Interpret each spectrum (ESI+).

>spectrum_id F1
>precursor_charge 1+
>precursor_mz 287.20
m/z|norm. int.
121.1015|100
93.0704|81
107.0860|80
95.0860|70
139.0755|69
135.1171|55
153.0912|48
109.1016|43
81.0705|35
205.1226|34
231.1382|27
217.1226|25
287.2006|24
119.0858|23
By mass alone: 153.0912 C9H13O2+, 139.0755 C8H11O2+, 119.0858 C9H11+, 109.1016 C8H13+, 107.0860 C8H11+, 95.0860 C7H11+, 93.0704 C7H9+. Eluted at 282 s.

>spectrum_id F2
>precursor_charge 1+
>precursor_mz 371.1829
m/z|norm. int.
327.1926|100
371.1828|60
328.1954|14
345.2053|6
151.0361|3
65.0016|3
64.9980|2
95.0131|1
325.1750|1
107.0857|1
Not annotated. Eluted at 284 s.

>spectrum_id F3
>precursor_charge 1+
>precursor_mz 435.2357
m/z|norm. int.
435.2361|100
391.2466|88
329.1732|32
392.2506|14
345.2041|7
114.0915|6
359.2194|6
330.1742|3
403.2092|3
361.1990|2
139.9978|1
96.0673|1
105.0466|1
By mass alone: 114.0915 C6H12NO+. Eluted at 281 s.

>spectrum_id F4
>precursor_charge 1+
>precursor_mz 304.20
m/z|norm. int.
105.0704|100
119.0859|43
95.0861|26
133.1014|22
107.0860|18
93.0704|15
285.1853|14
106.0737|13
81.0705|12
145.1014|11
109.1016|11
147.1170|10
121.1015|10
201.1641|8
By mass alone: 119.0859 C9H11+, 109.1016 C8H13+, 107.0860 C8H11+, 105.0704 C8H9+, 95.0861 C7H11+, 93.0704 C7H9+. Eluted at 280 s.

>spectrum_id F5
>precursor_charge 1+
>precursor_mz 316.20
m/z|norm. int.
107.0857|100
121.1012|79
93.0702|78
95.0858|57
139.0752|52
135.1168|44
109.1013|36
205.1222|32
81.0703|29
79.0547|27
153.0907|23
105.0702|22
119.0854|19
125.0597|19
By mass alone: 125.0597 C7H9O2+, 119.0854 C9H11+, 109.1013 C8H13+, 107.0857 C8H11+, 105.0702 C8H9+, 95.0858 C7H11+, 93.0702 C7H9+, 81.0703 C6H9+, 79.0547 C6H7+. Eluted at 286 s.

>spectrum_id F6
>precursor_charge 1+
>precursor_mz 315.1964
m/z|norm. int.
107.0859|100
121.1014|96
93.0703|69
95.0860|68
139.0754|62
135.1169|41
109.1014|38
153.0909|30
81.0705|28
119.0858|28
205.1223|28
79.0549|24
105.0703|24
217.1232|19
By mass alone: 119.0858 C9H11+, 109.1014 C8H13+, 107.0859 C8H11+, 105.0703 C8H9+, 95.0860 C7H11+, 93.0703 C7H9+, 81.0705 C6H9+. Eluted at 288 s.

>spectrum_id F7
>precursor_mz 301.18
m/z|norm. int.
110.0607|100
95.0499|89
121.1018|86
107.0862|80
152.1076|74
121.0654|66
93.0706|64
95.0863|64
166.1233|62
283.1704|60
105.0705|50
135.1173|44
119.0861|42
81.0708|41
By mass alone: 166.1233 C10H16NO+, 152.1076 C9H14NO+, 121.0654 C8H9O+, 119.0861 C9H11+, 110.0607 C6H8NO+. Eluted at 276 s.

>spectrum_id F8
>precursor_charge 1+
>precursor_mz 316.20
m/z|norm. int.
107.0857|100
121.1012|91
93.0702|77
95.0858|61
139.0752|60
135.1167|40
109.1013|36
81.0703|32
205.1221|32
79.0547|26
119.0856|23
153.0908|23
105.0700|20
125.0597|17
By mass alone: 125.0597 C7H9O2+, 119.0856 C9H11+, 109.1013 C8H13+, 107.0857 C8H11+, 105.0700 C8H9+, 95.0858 C7H11+, 93.0702 C7H9+, 81.0703 C6H9+, 79.0547 C6H7+. Eluted at 283 s.

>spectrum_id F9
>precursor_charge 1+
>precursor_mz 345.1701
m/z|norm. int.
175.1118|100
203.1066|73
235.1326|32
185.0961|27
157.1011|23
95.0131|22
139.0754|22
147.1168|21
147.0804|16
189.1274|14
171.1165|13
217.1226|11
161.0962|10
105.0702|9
By mass alone: 171.1165 C13H15+, 157.1011 C12H13+, 105.0702 C8H9+, 95.0131 C5H3O2+. Eluted at 281 s.

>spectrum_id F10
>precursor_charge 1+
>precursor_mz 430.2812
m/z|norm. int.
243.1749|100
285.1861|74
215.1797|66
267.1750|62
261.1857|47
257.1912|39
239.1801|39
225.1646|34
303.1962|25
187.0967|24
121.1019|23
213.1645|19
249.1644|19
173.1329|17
By mass alone: 173.1329 C13H17+. Eluted at 288 s.

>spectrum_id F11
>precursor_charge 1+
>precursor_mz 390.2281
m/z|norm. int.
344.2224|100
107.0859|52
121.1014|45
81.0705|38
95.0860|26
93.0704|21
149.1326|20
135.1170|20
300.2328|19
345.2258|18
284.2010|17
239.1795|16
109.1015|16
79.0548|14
By mass alone: 149.1326 C11H17+, 109.1015 C8H13+, 107.0859 C8H11+, 95.0860 C7H11+, 93.0704 C7H9+, 81.0705 C6H9+, 79.0548 C6H7+. Eluted at 279 s.

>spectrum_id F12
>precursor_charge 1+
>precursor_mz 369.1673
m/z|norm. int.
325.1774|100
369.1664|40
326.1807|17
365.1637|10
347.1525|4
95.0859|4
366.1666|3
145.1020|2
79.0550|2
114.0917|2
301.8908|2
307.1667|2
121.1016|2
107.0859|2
Unknown. Eluted at 281 s.

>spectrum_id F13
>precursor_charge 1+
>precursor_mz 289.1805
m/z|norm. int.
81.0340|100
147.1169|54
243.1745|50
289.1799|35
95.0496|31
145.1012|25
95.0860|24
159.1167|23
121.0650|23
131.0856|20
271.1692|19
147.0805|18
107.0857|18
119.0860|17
By mass alone: 121.0650 C8H9O+, 119.0860 C9H11+, 107.0857 C8H11+, 95.0860 C7H11+, 95.0496 C6H7O+, 81.0340 C5H5O+. Eluted at 282 s.

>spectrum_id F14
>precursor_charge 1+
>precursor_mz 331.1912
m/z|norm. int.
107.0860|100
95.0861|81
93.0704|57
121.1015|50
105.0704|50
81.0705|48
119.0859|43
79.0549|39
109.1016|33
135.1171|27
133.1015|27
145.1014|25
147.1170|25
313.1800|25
By mass alone: 119.0859 C9H11+, 109.1016 C8H13+, 107.0860 C8H11+, 105.0704 C8H9+, 95.0861 C7H11+, 93.0704 C7H9+. Eluted at 279 s.

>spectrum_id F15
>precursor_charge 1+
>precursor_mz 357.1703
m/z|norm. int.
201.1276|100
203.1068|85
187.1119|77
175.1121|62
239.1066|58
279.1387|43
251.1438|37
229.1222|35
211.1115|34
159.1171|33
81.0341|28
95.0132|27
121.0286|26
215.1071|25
By mass alone: 95.0132 C5H3O2+, 81.0341 C5H5O+. Eluted at 280 s.

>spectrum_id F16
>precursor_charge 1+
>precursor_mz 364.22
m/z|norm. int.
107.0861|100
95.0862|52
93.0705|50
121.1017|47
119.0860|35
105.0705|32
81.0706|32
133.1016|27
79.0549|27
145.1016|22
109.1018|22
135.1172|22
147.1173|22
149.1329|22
By mass alone: 149.1329 C11H17+, 119.0860 C9H11+, 109.1018 C8H13+, 107.0861 C8H11+, 105.0705 C8H9+. Eluted at 281 s.

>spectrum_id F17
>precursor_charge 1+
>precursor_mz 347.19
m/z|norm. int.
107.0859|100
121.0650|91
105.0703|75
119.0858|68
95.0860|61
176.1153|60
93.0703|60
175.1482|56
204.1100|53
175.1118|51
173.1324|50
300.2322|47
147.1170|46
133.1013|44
By mass alone: 173.1324 C13H17+, 121.0650 C8H9O+, 119.0858 C9H11+, 107.0859 C8H11+, 105.0703 C8H9+, 95.0860 C7H11+, 93.0703 C7H9+. Eluted at 281 s.

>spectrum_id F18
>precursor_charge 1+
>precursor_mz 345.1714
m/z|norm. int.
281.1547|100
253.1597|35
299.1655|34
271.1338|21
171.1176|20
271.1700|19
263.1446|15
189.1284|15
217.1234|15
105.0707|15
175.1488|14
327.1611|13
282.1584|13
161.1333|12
Unknown. Eluted at 276 s.

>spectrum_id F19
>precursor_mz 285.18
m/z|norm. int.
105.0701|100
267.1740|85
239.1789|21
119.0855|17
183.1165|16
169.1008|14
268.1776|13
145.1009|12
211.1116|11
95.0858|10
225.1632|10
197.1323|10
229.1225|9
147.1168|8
By mass alone: 119.0855 C9H11+, 105.0701 C8H9+, 95.0858 C7H11+. Eluted at 285 s.

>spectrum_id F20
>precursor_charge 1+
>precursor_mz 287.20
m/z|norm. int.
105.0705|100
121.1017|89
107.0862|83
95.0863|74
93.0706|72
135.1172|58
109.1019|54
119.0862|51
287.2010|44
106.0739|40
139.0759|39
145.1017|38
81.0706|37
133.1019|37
By mass alone: 139.0759 C8H11O2+. Eluted at 276 s.

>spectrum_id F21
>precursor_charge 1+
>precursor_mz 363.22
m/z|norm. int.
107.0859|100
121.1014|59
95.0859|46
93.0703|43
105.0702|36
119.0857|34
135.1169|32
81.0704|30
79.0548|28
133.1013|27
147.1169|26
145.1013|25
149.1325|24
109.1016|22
By mass alone: 149.1325 C11H17+, 119.0857 C9H11+, 109.1016 C8H13+, 107.0859 C8H11+, 105.0702 C8H9+, 95.0859 C7H11+, 93.0703 C7H9+, 81.0704 C6H9+, 79.0548 C6H7+. Eluted at 281 s.

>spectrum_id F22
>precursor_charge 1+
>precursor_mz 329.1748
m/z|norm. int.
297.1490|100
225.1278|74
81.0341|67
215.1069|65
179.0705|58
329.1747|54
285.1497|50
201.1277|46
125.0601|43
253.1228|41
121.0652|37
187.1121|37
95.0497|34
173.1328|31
By mass alone: 173.1328 C13H17+, 125.0601 C7H9O2+, 121.0652 C8H9O+, 95.0497 C6H7O+. Eluted at 279 s.

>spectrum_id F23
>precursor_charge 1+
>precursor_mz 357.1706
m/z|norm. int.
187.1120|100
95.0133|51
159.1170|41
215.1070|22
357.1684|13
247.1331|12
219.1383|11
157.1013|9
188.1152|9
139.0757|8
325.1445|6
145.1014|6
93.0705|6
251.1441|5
By mass alone: 157.1013 C12H13+, 139.0757 C8H11O2+, 95.0133 C5H3O2+. Eluted at 277 s.

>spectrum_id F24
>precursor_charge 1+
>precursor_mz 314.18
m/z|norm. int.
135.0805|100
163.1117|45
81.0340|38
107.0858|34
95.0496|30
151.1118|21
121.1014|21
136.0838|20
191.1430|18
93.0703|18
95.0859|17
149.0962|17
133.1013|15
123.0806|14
By mass alone: 163.1117 C11H15O+, 151.1118 C10H15O+, 149.0962 C10H13O+, 135.0805 C9H11O+, 123.0806 C8H11O+, 107.0858 C8H11+, 95.0859 C7H11+, 95.0496 C6H7O+, 93.0703 C7H9+, 81.0340 C5H5O+. Eluted at 282 s.

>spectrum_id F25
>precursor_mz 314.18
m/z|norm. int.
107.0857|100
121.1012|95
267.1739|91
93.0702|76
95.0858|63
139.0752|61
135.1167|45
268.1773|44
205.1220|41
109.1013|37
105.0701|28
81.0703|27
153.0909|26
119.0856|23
By mass alone: 119.0856 C9H11+, 109.1013 C8H13+, 107.0857 C8H11+, 105.0701 C8H9+, 95.0858 C7H11+, 93.0702 C7H9+, 81.0703 C6H9+. Eluted at 286 s.

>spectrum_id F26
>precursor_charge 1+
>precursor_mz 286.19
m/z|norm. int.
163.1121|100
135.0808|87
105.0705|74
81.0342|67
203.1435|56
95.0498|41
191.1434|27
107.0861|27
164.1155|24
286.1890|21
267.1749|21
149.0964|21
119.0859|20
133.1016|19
By mass alone: 163.1121 C11H15O+, 149.0964 C10H13O+, 135.0808 C9H11O+, 119.0859 C9H11+, 107.0861 C8H11+, 105.0705 C8H9+. Eluted at 282 s.

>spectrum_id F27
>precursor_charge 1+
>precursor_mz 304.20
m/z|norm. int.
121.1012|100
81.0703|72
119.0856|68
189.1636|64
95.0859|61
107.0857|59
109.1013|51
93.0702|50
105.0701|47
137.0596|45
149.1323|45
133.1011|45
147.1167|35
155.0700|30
Ion formula probably C19H27O3+. The selected precursor is its M+1 isotope peak. Estimated probability 0.69. Eluted at 285 s.

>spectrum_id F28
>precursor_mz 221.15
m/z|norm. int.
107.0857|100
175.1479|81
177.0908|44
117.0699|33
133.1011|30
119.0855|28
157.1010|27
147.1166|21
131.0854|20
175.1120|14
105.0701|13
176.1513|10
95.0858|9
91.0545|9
By mass alone: 95.0858 C7H11+. Eluted at 287 s.

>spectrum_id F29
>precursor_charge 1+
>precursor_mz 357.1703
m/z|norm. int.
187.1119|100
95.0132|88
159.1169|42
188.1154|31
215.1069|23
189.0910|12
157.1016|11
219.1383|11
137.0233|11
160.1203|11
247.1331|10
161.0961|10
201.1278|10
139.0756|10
By mass alone: 157.1016 C12H13+, 139.0756 C8H11O2+, 95.0132 C5H3O2+. Eluted at 277 s.

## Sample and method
Organism or sample type: Euphorbiaceae
Instrument: Q-Exactive Plus
Preparation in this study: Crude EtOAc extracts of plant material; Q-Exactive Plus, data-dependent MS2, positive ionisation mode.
Setting: New Caledonia
Extract: ethyl acetate
Material: plant crude extract
Method: Q-Exactive Plus, ddMS2, positive mode
Study: New Caledonian Euphorbiaceae part1
Accession: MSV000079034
